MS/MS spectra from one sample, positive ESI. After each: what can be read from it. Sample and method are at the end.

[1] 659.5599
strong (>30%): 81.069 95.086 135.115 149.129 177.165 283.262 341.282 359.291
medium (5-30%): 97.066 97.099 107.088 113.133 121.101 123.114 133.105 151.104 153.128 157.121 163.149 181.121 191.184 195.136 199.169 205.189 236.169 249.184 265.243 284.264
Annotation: Tentative composition C42H75O5+. This scan alone may not settle the call. Observed at 562 s.

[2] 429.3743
strong (>30%): 165.089 [C10H13O2+] 429.374 [precursor]
medium (5-30%): 103.039 105.073 124.121 137.097 139.078 151.065 152.081 161.095 [C11H13O+] 162.072 163.066 163.114 166.091 177.090 [C11H13O2+] 178.089 181.083 191.097 193.120 197.067 233.155 275.191 292.293 345.268 366.309 369.841 403.357 [C27H47O2+ (C2H2 lost)] 411.332
Annotation: Tentative composition C29H49O2+. This scan alone may not settle the call. (p = 0.89). Observed at 563 s.

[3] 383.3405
strong (>30%): 383.340 [precursor]
medium (5-30%): 186.112 187.122 [C12H15N2+]
weak (<5%): 131.075 146.097 [C10H12N+] 171.089 172.098 173.112 174.114 185.106 [C12H13N2+] 188.122 199.121 [C13H15N2+] 200.128 213.136 368.316 [C25H40N2+•]
Annotation: Tentative composition C26H43N2+. This scan alone may not settle the call. (p = 0.71). Observed at 563 s.

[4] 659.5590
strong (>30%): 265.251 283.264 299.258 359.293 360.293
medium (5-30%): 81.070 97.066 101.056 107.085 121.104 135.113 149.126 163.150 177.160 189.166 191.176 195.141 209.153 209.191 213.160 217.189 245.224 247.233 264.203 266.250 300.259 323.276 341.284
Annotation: Tentative composition C42H75O5+. This scan alone may not settle the call. Observed at 564 s.

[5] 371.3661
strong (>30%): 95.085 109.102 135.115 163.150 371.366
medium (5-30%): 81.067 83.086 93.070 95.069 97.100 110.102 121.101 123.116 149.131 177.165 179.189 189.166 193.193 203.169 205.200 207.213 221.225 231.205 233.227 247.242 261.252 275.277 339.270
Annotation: Tentative composition C27H47+. Observed at 567 s.

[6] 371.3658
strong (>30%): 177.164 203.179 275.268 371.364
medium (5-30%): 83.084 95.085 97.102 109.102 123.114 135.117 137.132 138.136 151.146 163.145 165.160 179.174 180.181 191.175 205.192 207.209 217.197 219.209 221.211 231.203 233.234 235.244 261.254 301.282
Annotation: Ion formula C27H47+; adduct and structure open. Observed at 567 s.

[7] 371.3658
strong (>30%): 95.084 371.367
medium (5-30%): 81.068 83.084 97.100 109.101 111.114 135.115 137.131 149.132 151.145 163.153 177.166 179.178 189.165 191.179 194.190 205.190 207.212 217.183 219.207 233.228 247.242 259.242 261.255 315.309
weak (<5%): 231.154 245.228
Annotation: Ion formula C27H47+; adduct and structure open. This scan alone may not settle the call. Observed at 568 s.

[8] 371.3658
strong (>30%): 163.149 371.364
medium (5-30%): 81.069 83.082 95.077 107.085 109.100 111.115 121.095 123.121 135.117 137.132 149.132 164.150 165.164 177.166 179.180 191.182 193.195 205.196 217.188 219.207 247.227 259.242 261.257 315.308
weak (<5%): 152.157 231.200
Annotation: Tentative composition C27H47+. Observed at 569 s.

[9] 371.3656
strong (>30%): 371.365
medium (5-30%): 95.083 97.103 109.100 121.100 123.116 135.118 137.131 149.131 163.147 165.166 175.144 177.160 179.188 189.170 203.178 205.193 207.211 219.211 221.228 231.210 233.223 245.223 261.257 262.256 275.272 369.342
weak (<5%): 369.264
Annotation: Tentative composition C27H47+. Observed at 570 s.

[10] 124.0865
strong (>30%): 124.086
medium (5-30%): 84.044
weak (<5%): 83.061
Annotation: Ion formula C6H10N3+; adduct and structure open. This scan alone may not settle the call. Observed at 571 s.

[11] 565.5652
strong (>30%): 282.279 [C18H36NO+] 299.305 [C18H39N2O+] 309.327 [C20H41N2+] 310.308 [C20H40NO+] 327.335 [C20H43N2O+] 565.563 [precursor]
medium (5-30%): 281.291 283.283 311.306 [C19H39N2O+] 328.338
weak (<5%): 83.083 276.211 300.295
Annotation: Likely N-[2-(hexadecanoylamino)ethyl]octadecanamide, CCCCCCCCCCCCCCCCCC(=O)NCCNC(=O)CCCCCCCCCCCCCCC or a close isomer (C36H72N2O2, [M+H]+). (p = 0.72). Observed at 573 s.
Candidates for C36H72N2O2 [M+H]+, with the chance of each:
- N-[2-(hexadecanoylamino)ethyl]octadecanamide, CCCCCCCCCCCCCCCCCC(=O)NCCNC(=O)CCCCCCCCCCCCCCC (72%)
- something else (28%)

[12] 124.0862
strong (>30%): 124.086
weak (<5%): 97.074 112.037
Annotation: Ion formula C6H10N3+; adduct and structure open. This scan alone may not settle the call. Observed at 573 s.

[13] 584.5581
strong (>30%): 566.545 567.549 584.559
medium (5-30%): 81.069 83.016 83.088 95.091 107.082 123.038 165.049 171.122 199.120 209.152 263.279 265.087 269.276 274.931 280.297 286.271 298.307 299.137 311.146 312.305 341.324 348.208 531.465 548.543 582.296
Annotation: Likely formula C36H73NO4 ([M+H]+, ion C36H74NO4+). Observed at 574 s.

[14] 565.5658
strong (>30%): 282.278 [C18H36NO+] 299.305 [C18H39N2O+] 310.309 [C20H40NO+] 327.336 [C20H43N2O+] 565.564 [precursor]
medium (5-30%): 281.294 [C18H37N2+] 283.283 300.303 309.324 [C20H41N2+] 311.313 328.340
weak (<5%): 165.090 [C10H13O2+] 264.265
Annotation: Likely N-[2-(hexadecanoylamino)ethyl]octadecanamide, CCCCCCCCCCCCCCCCCC(=O)NCCNC(=O)CCCCCCCCCCCCCCC or a close isomer (C36H72N2O2, [M+H]+). (p = 0.72). Observed at 574 s.
Candidates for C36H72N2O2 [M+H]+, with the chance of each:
- N-[2-(hexadecanoylamino)ethyl]octadecanamide, CCCCCCCCCCCCCCCCCC(=O)NCCNC(=O)CCCCCCCCCCCCCCC (72%)
- something else (28%)

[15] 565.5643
strong (>30%): 282.279 [C18H36NO+] 299.304 [C18H39N2O+] 310.309 [C20H40NO+] 327.334 [C20H43N2O+] 565.565 [precursor]
medium (5-30%): 264.267 [C18H34N+] 281.293 [C18H37N2+] 283.281 300.311 309.325 [C20H41N2+] 311.310 328.340
Annotation: Likely N-[2-(hexadecanoylamino)ethyl]octadecanamide, CCCCCCCCCCCCCCCCCC(=O)NCCNC(=O)CCCCCCCCCCCCCCC or a close isomer (C36H72N2O2, [M+H]+). (p = 0.72). Observed at 575 s.
Candidates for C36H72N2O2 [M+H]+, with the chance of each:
- N-[2-(hexadecanoylamino)ethyl]octadecanamide, CCCCCCCCCCCCCCCCCC(=O)NCCNC(=O)CCCCCCCCCCCCCCC (72%)
- something else (28%)

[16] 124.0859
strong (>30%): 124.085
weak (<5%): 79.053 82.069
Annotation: Ion formula C6H10N3+; adduct and structure open. This scan alone may not settle the call. Observed at 578 s.

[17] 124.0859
strong (>30%): 124.086 [precursor]
medium (5-30%): 83.060 [C4H7N2+ (C2H3N lost)]
weak (<5%): 80.031 98.077
Annotation: Ion formula C6H10N3+; adduct and structure open. This scan alone may not settle the call. (p = 0.97). Observed at 579 s.

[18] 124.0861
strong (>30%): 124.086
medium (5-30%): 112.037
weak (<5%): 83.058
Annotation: Tentative composition C6H10N3+. This scan alone may not settle the call. Observed at 581 s.

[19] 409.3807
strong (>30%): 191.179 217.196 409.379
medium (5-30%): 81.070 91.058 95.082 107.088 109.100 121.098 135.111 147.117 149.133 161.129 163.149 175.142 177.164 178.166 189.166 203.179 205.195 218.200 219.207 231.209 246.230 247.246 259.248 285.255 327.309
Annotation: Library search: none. Candidate ion formulas, none certain: C30H49+ (score 0.20, explains 49%). Small ions: 147.117 C11H15+, 81.070 C6H9+. Observed at 585 s.

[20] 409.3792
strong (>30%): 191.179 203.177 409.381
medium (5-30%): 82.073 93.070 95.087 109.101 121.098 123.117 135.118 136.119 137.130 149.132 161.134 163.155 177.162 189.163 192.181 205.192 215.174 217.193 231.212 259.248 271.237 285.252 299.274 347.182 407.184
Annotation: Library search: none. Formula: undetermined. Small ions: 163.155 C6H19N4O+, 149.132 C11H17+, 123.117 C9H15+, 109.101 C8H13+, 93.070 C7H9+. Observed at 585 s.

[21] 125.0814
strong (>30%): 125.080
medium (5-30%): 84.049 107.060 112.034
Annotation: Tentative composition C5H9N4+. This scan alone may not settle the call. Observed at 596 s.

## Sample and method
Organism: Homo sapiens
Mass spectrometer: maXis
Study design: Fecal samples from a twin cohort were analysed by untargeted LC-MS to find non-invasive biomarkers of disease severity in non-alcoholic fatty liver disease. Healthy participants are compared with people with liver cirrhosis.
Material: feces
Clinical group: healthy
Method: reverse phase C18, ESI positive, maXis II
Extract: methanol-water (1:1)
Dataset: twin study
